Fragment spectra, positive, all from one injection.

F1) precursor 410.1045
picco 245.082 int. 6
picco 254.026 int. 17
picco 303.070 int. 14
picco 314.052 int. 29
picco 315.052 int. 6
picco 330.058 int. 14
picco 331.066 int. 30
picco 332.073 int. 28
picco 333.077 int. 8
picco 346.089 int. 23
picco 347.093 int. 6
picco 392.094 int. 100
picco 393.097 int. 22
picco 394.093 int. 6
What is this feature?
Losses from the precursor: H2O to 392.094, CH2O2 + H2O to 346.089. Formula: undetermined. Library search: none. tR 8.1 min.

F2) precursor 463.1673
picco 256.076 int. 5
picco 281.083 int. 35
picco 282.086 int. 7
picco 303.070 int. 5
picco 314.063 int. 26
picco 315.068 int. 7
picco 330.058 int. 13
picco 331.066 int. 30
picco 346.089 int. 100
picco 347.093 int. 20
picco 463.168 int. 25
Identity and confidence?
Formula: undetermined. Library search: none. tR 8.2 min.

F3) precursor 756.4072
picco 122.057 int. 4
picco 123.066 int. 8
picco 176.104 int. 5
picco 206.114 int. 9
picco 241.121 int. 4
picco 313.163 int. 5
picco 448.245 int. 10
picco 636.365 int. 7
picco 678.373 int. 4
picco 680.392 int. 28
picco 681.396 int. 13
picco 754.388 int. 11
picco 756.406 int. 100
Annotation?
Ranked ion formulas (unconfirmed): C45H58NO9+, score 0.11. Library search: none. tR 8.4 min.

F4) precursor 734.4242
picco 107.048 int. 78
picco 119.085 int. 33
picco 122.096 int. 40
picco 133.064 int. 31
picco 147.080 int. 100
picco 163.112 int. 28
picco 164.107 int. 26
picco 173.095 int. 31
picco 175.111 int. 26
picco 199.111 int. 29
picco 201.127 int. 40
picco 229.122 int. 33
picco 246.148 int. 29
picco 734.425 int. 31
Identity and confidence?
Small ions: 164.107 C10H14NO+, 163.112 C11H15O+, 122.096 C8H12N+, 119.085 C9H11+. Ranked ion formulas (unconfirmed): C36H64NO14+, score 0.38; C36H65NO12P+, score 0.34; C43H60NO9+, score 0.24. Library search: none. tR 8.5 min.

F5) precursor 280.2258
picco 97.100 int. 6 C7H13+
picco 119.048 int. 5 C8H7O+
picco 120.043 int. 63 C7H6NO+
picco 121.047 int. 6
picco 125.096 int. 5 C8H13O+
picco 138.054 int. 23 C7H8NO2+
picco 148.074 int. 15 C9H10NO+
picco 149.083 int. 18 C9H11NO+•
picco 150.089 int. 7
picco 262.216 int. 53 C17H28NO+ (loss of H2O)
picco 263.218 int. 10
picco 280.227 int. 100 C17H30NO2+ precursor
Identity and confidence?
C17H30NO2+; most likely C17H29NO2 as [M+H]+. No structure assigned. tR 8.5 min.

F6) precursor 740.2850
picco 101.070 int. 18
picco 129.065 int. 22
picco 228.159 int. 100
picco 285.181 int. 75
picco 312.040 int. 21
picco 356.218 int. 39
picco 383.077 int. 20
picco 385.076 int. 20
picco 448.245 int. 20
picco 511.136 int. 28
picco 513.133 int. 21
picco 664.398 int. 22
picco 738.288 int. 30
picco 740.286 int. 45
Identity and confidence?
Small ions: 101.070 C4H9N2O+. Formula: undetermined. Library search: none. tR 8.7 min.

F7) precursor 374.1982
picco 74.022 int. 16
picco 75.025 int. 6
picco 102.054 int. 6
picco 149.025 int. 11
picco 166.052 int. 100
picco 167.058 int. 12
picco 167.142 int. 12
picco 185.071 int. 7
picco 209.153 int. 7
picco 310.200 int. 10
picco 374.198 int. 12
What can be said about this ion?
Small ions: 102.054 C4H8NO2+, 74.022 C2H4NO2+. Formula: undetermined. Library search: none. tR 8.7 min.

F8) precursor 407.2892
picco 82.065 int. 17 C5H8N+
picco 84.080 int. 63 C5H10N+
picco 110.060 int. 5 C6H8NO+
picco 130.085 int. 8 C6H12NO2+
picco 161.106 int. 15 C10H13N2+
picco 167.142 int. 5 C11H19O+
picco 179.117 int. 5 C10H15N2O+
picco 278.210 int. 5 C17H28NO2+
picco 316.190 int. 6
picco 344.258 int. 9 C22H34NO2+ (loss of CH5NO2)
picco 361.285 int. 6 C22H37N2O2+ (loss of CH2O2)
picco 363.102 int. 8
picco 407.290 int. 100 C23H39N2O4+ precursor
What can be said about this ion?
C23H39N2O4+; most likely C23H38N2O4 as [M+H]+. No structure assigned. tR 8.8 min.

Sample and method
Species: Burkholderia
Acquired on: impact
Preparation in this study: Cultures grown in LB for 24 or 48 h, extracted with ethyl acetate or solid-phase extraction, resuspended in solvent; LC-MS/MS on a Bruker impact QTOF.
Medium: LB
Strain: Burkholderia thailandensis E264
Extract: ethyl acetate
Time: 48 h
Project: Burkholderia trimethoprim LB
